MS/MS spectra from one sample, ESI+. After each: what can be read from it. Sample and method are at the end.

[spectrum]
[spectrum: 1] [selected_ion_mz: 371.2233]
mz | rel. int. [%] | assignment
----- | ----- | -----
89.0595 | 23 | C4H9O2+
110.0727 | 9 | 
120.0803 | 6 | 
129.1009 | 9 | 
130.0884 | 9 | 
133.0869 | 90 | C6H13O3+
134.0901 | 6 | 
177.1119 | 61 | C8H17O4+
178.1183 | 12 | 
235.1145 | 6 | 
261.1393 | 8 | 
263.1476 | 7 | 
263.1861 | 8 | C13H27O5+
265.1820 | 9 | 
281.2477 | 7 | 
283.1765 | 20 | C12H27O7+ (C4H8O2 lost)
284.1758 | 8 | 
317.9341 | 6 | 
326.1715 | 7 | 
327.2095 | 20 | 
339.1983 | 8 | C15H31O8+ (CH4O lost)
371.2283 | 100 | C16H35O9+ (precursor)
Interpretation: Composition C16H35O9+; not identified further. A better scan would help confirm this. Retention time: 2.4 min.

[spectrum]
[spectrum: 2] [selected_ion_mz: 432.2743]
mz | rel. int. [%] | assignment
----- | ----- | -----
76.0433 | 5 | 
86.0636 | 5 | 
89.0597 | 18 | C4H9O2+
131.0717 | 5 | C6H11O3+
133.0864 | 28 | C6H13O3+
175.1055 | 6 | 
177.1151 | 12 | 
178.1143 | 5 | 
199.0701 | 4 | 
200.1369 | 5 | 
228.1210 | 12 | C11H18NO4+
233.1687 | 5 | 
236.0658 | 4 | 
312.1661 | 6 | 
327.2115 | 5 | 
328.2050 | 5 | 
371.2419 | 5 | 
413.2531 | 8 | 
415.2538 | 100 | C18H39O10+ (NH3 lost)
416.2577 | 29 | 
417.2635 | 11 | 
430.2710 | 6 | 
Interpretation: Tentatively Nonaethylene glycol, OCCOCCOCCOCCOCCOCCOCCOCCOCCO (C18H38O10, [M+NH4]+). Retention time: 2.5 min.
Structure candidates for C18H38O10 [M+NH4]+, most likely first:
Nonaethylene glycol, OCCOCCOCCOCCOCCOCCOCCOCCOCCO 60%
something else 40%

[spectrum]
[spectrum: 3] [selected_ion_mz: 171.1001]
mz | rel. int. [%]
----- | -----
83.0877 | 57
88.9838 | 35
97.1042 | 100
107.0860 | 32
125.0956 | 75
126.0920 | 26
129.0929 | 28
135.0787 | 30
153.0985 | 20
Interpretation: Neutral losses: 2 H2O to 135.0787, CH2O2 to 125.0956. By mass alone: 107.0860 C8H11+. Retention time: 3.1 min.

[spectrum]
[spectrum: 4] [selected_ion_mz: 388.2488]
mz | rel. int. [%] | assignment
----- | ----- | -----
89.0593 | 3 | 
133.0870 | 9 | C6H13O3+ (*CCOCCOCCO)
177.1134 | 8 | C8H17O4+ (*CCOCCOCCOCCO)
221.1402 | 4 | 
265.1666 | 3 | 
371.2276 | 100 | C16H35O9+ (NH3 lost)
372.2306 | 21 | 
Interpretation: Likely Octaethylene glycol, OCCOCCOCCOCCOCCOCCOCCOCCO (C16H34O9, [M+NH4]+). A better scan would help confirm this. Retention time: 2.5 min.
Structure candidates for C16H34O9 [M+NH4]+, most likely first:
Octaethylene glycol, OCCOCCOCCOCCOCCOCCOCCOCCO 70%
something else 30%

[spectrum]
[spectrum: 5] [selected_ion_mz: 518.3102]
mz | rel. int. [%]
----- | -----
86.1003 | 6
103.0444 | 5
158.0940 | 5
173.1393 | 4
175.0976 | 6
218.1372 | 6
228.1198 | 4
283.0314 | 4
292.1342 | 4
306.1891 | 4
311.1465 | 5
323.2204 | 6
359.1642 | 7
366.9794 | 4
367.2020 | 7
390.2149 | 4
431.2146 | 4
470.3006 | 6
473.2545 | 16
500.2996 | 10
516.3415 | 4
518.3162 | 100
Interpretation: Neutral losses: H2O to 500.2996, C2H7N to 473.2545. Retention time: 2.7 min.

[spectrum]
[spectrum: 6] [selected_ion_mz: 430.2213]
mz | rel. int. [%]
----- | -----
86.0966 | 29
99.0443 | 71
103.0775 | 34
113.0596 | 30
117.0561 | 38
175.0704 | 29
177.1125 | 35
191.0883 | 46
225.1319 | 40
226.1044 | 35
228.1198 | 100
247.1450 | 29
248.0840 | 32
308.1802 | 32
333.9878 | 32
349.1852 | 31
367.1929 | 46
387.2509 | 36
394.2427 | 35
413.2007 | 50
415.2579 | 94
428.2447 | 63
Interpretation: Neutral losses: HCl to 394.2427. By mass alone: 86.0966 C5H12N+. Retention time: 2.7 min.

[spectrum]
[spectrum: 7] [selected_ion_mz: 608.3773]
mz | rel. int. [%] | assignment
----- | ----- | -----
89.0608 | 7 | C4H9O2+ (*CCOCCO)
131.0728 | 2 | 
133.0872 | 9 | C6H13O3+ (*CCOCCOCCO)
134.0898 | 1 | 
147.0674 | 1 | 
175.0991 | 2 | 
177.1107 | 2 | C8H17O4+ (*CCOCCOCCOCCO)
206.1362 | 1 | C9H20NO4+
265.1592 | 2 | C19H21O+
327.2038 | 1 | 
353.2191 | 2 | 
415.2471 | 2 | 
568.4958 | 2 | 
576.1972 | 1 | 
583.0511 | 1 | 
591.3588 | 30 | C26H55O14+ (NH3 lost)
592.3624 | 9 | 
592.4453 | 2 | 
593.3607 | 3 | 
605.6276 | 1 | 
606.3752 | 4 | 
608.3854 | 100 | C26H58NO14+ (precursor)
Interpretation: Likely HO-PEG13-OH, OCCOCCOCCOCCOCCOCCOCCOCCOCCOCCOCCOCCOCCO (C26H54O14, [M+NH4]+). A better scan would help confirm this. Retention time: 2.9 min.
Structure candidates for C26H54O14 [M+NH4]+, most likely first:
HO-PEG13-OH, OCCOCCOCCOCCOCCOCCOCCOCCOCCOCCOCCOCCOCCO 86%
something else 14%

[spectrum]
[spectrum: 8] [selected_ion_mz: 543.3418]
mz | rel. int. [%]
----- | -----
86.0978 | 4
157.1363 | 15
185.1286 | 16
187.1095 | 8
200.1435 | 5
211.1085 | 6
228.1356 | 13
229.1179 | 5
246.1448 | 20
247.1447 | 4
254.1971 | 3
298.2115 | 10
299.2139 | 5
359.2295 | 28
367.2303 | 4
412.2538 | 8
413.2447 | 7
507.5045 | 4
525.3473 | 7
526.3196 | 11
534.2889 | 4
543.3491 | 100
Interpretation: Neutral losses: NH3 to 526.3196. By mass alone: 86.0978 C5H12N+. Retention time: 3.2 min.

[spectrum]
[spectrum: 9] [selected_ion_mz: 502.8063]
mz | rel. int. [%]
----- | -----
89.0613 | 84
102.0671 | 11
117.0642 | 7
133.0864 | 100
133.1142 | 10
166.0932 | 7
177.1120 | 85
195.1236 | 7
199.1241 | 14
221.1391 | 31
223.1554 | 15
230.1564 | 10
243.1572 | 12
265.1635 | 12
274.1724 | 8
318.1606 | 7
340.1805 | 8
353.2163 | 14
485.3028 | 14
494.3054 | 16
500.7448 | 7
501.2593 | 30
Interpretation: By mass alone: 117.0642 C4H9N2O2+, 89.0613 C4H9O2+. Retention time: 3.4 min.

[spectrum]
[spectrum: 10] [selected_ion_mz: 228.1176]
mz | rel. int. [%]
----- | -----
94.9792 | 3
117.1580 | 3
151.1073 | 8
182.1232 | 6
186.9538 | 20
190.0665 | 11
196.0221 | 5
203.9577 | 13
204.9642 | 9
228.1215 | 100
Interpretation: Ion formula probably C9H19NNaO4+. This ion alone may not settle the call. Retention time: 3.2 min.

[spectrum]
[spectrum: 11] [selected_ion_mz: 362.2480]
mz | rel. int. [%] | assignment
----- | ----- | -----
109.1044 | 11 | 
109.1252 | 5 | 
117.0939 | 5 | 
133.0839 | 9 | C6H13O3+
156.0778 | 5 | 
215.1765 | 8 | 
233.1904 | 12 | C16H25O+
240.0893 | 6 | 
244.1521 | 7 | C12H22NO4+
251.2008 | 27 | C16H27O2+
252.1992 | 5 | 
255.1789 | 9 | 
308.2281 | 20 | 
309.2294 | 8 | 
309.2887 | 5 | 
325.2270 | 6 | 
326.2322 | 100 | C18H32NO4+ (2 H2O lost)
327.2358 | 23 | 
342.1792 | 5 | 
344.2390 | 7 | C18H34NO5+ (H2O lost)
347.1561 | 5 | 
362.2533 | 14 | C18H36NO6+ (precursor)
Interpretation: Ion formula probably C18H36NO6+. Retention time: 3.2 min.

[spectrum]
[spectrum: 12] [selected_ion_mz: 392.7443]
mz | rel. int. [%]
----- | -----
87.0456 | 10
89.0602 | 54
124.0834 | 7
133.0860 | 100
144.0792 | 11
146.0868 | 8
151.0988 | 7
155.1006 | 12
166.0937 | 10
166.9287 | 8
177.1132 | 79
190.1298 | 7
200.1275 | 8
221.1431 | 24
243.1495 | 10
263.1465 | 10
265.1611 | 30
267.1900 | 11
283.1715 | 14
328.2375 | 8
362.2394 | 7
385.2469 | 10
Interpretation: By mass alone: 89.0602 C4H9O2+, 87.0456 C4H7O2+. Retention time: 3.2 min.

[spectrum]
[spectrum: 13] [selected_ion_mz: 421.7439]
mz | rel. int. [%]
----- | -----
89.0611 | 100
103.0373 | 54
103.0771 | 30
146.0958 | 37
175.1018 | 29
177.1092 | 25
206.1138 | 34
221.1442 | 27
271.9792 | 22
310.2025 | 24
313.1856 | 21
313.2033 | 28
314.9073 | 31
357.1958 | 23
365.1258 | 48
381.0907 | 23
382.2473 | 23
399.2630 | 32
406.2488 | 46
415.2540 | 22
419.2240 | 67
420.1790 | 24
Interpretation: By mass alone: 103.0771 C5H11O2+, 103.0373 C4H7O3+, 89.0611 C4H9O2+. Retention time: 3.3 min.

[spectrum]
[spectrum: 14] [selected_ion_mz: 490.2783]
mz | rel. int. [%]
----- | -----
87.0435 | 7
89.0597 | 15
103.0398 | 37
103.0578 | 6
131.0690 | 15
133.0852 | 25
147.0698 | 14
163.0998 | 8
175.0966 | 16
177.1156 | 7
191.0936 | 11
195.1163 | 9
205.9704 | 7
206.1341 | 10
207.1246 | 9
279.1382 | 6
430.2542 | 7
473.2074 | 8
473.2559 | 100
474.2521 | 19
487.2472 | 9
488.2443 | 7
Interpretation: By mass alone: 89.0597 C4H9O2+, 87.0435 C4H7O2+. Retention time: 2.7 min.

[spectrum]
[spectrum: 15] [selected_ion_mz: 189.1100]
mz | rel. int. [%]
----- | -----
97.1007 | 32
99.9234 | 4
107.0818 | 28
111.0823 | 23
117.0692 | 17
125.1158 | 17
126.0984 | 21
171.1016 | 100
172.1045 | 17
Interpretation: Ranked ion formulas (unconfirmed): C9H17O4+, score 0.55. The first would be C9H16O4 as [M+H]+. Assuming C9H17O4+: assigned ions: 171.1016 C9H15O3+, 117.0692 C9H9+, 97.1007 C7H13+. Retention time: 3.1 min.

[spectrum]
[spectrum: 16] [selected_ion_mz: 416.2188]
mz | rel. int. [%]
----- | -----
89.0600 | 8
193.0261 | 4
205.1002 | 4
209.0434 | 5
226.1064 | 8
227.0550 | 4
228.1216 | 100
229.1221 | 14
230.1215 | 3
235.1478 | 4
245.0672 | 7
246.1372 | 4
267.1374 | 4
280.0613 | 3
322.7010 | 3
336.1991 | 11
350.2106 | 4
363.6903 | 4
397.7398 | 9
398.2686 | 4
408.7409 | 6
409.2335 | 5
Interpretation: By mass alone: 89.0600 C4H9O2+. Ranked ion formulas (unconfirmed): C22H30N3O5+, score 0.10. Retention time: 3.1 min.

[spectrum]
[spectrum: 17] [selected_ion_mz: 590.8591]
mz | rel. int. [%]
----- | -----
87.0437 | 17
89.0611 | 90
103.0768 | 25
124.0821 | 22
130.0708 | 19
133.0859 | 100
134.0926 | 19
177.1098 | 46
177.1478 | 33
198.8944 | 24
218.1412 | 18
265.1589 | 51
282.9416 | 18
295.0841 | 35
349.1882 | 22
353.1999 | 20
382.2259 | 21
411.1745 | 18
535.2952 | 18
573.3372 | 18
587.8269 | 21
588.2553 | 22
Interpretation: By mass alone: 103.0768 C5H11O2+, 89.0611 C4H9O2+, 87.0437 C4H7O2+. Retention time: 3.6 min.

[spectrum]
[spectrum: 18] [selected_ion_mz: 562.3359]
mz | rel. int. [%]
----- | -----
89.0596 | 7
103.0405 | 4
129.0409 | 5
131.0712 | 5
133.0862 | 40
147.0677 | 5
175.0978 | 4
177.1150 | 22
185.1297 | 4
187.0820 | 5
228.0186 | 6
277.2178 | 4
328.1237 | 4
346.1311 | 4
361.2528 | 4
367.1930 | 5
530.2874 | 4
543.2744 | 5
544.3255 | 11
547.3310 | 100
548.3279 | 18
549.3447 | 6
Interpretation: Neutral losses: H2O to 544.3255. By mass alone: 89.0596 C4H9O2+. Retention time: 2.8 min.

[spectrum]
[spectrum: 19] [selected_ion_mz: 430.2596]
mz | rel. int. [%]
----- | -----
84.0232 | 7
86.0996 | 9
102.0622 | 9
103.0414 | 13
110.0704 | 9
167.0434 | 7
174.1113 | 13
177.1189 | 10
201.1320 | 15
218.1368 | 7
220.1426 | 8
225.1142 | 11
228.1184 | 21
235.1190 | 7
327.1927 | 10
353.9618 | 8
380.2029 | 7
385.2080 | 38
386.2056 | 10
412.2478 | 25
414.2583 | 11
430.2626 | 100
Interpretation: Neutral losses: H2O to 412.2478. Retention time: 2.5 min.

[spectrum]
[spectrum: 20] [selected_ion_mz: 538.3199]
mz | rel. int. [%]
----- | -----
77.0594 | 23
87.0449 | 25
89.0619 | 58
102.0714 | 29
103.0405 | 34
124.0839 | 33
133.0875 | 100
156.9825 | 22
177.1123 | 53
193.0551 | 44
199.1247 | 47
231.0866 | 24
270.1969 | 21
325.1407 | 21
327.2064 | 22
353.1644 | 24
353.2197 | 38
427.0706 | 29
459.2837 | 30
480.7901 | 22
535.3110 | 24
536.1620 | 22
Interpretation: By mass alone: 87.0449 C4H7O2+, 77.0594 C3H9O2+. Retention time: 3.5 min.

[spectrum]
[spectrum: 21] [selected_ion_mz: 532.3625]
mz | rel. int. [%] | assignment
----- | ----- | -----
89.0597 | 73 | C4H9O2+
103.0390 | 34 | C4H7O3+
103.0741 | 32 | C5H11O2+
131.0685 | 24 | C6H11O3+
133.0876 | 100 | 
147.1015 | 38 | C7H15O3+
175.0962 | 23 | C8H15O4+
177.1113 | 31 | C8H17O4+
193.0519 | 88 | 
201.0846 | 26 | 
205.1227 | 23 | C13H17O2+
221.1358 | 30 | C10H21O5+
230.1448 | 26 | 
235.1234 | 67 | 
237.0986 | 24 | 
254.1483 | 31 | 
276.1555 | 28 | 
279.1758 | 24 | C20H23O+
294.2166 | 25 | 
333.0591 | 24 | 
515.3471 | 47 | C24H51O11+ (NH3 lost)
530.3205 | 23 | 
Interpretation: Ion formula probably C24H54NO11+. A better scan would help confirm this. Retention time: 3.5 min.

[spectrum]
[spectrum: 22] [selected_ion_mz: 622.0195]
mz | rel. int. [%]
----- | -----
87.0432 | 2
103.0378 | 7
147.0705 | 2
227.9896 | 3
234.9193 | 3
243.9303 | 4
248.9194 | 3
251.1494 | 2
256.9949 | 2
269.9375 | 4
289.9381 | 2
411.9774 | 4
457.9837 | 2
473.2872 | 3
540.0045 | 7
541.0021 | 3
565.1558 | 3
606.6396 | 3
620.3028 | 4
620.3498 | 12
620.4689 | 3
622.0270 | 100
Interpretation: By mass alone: 103.0378 C4H7O3+, 87.0432 C4H7O2+. Retention time: 3.2 min.

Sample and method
Sample origin: Homo sapiens
MS platform: maXis
Preparation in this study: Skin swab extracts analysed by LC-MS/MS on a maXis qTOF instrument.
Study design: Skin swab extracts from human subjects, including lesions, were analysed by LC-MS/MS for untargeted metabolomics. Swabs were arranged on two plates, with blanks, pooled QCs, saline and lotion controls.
Sample metadata: material: skin swab extract
Data set: skin swabs
MassIVE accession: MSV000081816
